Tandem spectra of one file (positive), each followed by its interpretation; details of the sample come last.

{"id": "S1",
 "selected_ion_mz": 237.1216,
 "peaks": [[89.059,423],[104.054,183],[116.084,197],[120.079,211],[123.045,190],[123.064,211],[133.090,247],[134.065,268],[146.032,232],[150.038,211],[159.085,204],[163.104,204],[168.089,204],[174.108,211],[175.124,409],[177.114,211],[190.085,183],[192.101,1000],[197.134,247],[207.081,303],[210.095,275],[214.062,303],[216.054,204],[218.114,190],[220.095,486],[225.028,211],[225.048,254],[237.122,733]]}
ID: Precursor loses NH3 to 220.095, CH3NO to 192.101. Small ions: 89.059 C4H9O2+. No formula scored well. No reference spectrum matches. Retention 76 s.

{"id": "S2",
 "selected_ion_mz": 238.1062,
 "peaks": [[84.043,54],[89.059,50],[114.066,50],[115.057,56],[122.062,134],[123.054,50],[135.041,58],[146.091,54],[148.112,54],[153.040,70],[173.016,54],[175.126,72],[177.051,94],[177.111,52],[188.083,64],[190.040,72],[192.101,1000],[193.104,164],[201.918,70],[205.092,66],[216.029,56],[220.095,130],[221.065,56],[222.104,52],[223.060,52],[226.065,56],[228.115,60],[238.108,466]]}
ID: Ion formula C12H16NO4+; adduct and structure open. This scan alone may not settle the call. Retention 77 s.
Fragment ions: 89.059 C4H9O2+ (loss of C8H7NO2) | 148.112 C10H14N+ (loss of C2H2O4) | 192.101 C11H14NO2+ (loss of CH2O2) | 220.095 C12H14NO3+ (loss of H2O) | 238.108 C12H16NO4+ (precursor)

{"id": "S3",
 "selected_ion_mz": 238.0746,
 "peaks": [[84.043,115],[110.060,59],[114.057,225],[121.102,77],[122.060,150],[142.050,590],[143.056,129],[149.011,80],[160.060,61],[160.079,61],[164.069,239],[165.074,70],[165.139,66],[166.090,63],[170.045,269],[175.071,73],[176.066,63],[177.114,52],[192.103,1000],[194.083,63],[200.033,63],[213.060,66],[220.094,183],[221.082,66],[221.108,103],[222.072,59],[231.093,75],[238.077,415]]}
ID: Small ions: 122.060 C7H8NO+, 110.060 C6H8NO+. No formula scored well. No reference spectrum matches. Retention 88 s.

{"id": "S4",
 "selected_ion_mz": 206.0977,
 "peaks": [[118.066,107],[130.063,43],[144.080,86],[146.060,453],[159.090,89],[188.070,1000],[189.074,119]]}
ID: Small ions: 144.080 C10H10N+. No formula scored well. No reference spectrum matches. Retention 90 s.

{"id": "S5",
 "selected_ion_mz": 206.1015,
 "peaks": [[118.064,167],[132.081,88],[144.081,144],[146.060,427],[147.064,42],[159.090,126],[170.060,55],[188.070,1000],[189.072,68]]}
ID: Small ions: 144.081 C10H10N+, 132.081 C9H10N+. No formula scored well. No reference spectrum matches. Retention 92 s.

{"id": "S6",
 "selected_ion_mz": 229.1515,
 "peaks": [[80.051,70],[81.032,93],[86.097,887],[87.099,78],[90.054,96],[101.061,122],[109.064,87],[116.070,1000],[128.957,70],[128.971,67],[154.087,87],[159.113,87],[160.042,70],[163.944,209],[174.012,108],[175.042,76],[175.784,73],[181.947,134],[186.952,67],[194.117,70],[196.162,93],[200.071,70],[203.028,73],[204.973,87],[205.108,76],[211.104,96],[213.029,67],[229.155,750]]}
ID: Small ions: 159.113 C7H15N2O2+. No formula scored well. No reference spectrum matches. Retention 101 s.

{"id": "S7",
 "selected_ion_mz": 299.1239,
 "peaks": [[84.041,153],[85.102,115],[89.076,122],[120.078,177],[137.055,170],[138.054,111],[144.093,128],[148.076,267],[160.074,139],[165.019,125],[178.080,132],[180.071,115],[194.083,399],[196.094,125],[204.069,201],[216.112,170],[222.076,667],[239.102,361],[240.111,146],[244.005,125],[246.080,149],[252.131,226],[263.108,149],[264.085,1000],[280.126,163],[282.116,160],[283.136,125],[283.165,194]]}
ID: Tentative composition C13H19N2O6+. This scan alone may not settle the call. Retention 101 s.

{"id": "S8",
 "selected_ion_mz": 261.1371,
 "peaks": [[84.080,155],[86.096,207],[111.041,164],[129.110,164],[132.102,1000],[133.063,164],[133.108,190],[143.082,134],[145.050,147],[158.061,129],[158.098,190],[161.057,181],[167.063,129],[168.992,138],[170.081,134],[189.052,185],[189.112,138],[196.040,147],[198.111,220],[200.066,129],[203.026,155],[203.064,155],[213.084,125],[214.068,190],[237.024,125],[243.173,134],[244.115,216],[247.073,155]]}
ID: Small ions: 143.082 C6H11N2O2+, 132.102 C6H14NO2+, 86.096 C5H12N+, 84.080 C5H10N+. No formula scored well. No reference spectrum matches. Retention 105 s.

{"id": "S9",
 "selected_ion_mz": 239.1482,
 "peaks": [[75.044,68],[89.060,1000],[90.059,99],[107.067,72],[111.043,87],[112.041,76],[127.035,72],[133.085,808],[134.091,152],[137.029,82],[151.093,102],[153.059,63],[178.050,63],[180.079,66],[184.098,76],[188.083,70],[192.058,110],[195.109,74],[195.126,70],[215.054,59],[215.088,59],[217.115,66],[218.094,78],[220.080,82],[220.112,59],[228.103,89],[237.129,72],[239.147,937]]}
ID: Small ions: 89.060 C4H9O2+, 75.044 C3H7O2+. No formula scored well. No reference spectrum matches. Retention 106 s.

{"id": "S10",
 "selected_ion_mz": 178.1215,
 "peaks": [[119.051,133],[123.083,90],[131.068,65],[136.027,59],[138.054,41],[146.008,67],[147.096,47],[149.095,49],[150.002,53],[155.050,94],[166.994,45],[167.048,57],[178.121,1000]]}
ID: Ion formula C11H16NO+; adduct and structure open. This scan alone may not settle the call. Retention 107 s.

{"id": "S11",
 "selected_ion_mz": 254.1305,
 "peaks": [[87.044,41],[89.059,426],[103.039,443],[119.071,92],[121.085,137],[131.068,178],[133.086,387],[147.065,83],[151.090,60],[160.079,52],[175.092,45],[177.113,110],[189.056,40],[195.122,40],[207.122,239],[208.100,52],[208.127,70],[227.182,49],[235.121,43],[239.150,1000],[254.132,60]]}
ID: No formula scored well. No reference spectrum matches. Retention 107 s.

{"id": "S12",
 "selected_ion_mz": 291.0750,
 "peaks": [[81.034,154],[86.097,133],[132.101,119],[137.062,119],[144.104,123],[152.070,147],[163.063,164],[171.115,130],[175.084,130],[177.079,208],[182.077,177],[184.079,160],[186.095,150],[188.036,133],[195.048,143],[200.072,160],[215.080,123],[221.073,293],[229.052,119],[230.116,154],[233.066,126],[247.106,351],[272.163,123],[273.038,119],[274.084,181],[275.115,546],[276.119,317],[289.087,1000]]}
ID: Small ions: 152.070 C8H10NO2+, 81.034 C5H5O+. No formula scored well. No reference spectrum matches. Retention 107 s.

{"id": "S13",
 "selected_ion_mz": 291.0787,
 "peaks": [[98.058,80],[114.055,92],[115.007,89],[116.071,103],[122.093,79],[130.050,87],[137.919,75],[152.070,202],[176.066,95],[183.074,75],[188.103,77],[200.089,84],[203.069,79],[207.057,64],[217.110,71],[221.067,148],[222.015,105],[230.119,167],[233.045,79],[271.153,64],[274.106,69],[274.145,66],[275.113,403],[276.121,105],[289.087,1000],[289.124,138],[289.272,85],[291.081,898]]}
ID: Small ions: 152.070 C8H10NO2+, 130.050 C5H8NO3+. No formula scored well. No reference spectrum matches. Retention 110 s.

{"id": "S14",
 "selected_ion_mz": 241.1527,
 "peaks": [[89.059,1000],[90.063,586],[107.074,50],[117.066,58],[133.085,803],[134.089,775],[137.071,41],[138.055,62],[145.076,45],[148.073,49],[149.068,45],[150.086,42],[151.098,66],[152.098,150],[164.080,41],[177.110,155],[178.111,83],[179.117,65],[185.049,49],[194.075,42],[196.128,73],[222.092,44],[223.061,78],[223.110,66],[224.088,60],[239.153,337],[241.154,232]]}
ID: Small ions: 89.059 C4H9O2+. No formula scored well. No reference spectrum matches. Retention 111 s.

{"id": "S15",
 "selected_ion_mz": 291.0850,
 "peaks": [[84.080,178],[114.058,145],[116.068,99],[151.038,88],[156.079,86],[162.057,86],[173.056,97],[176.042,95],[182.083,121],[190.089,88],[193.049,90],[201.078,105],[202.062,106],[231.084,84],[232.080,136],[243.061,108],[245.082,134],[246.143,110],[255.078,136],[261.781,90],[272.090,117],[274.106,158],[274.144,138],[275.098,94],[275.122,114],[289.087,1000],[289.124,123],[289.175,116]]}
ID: Small ions: 173.056 C6H9N2O4+, 84.080 C5H10N+. No formula scored well. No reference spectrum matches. Retention 114 s.

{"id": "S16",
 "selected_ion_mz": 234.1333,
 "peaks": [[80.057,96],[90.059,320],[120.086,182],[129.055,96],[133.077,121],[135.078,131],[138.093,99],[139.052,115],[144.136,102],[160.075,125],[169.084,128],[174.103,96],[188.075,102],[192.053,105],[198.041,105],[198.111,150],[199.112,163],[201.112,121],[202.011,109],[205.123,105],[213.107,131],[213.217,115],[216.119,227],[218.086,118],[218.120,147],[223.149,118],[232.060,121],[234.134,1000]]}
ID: Tentative composition C10H20NO5+. Retention 115 s.

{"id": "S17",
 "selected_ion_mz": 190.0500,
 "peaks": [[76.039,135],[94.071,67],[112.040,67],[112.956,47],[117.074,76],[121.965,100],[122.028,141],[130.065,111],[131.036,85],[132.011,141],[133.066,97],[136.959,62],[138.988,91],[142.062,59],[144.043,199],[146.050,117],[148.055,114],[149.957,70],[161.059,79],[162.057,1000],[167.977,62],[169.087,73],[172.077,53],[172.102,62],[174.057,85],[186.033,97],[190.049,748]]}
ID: Ion formula C10H8NO3+; adduct and structure open. This scan alone may not settle the call. Retention 115 s.

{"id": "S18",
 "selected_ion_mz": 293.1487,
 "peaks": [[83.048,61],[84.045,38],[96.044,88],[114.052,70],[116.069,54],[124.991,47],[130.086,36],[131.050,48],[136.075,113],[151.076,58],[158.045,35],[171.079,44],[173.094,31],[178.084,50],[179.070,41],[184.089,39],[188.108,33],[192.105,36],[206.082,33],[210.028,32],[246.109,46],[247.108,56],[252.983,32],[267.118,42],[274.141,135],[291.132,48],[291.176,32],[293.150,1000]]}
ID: Precursor loses C2H6O to 247.108. Small ions: 158.045 C6H8NO4+, 136.075 C8H10NO+, 130.086 C6H12NO2+. No formula scored well. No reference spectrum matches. Retention 116 s.

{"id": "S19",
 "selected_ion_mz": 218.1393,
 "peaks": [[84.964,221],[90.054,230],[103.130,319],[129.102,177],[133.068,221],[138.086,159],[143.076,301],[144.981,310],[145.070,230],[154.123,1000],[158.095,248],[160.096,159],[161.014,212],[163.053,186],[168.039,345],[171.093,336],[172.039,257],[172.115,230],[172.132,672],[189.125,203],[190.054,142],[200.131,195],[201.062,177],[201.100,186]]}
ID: Tentative composition C10H20NO4+. Retention 118 s.

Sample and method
Sample origin: Homo sapiens
Mass spectrometer: maXis impact HD
Extract: 90% ethanol-water
Method: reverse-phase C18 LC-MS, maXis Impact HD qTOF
Material: stool (fecal swab)
Study: American Gut Phase 1 - Metabolomics
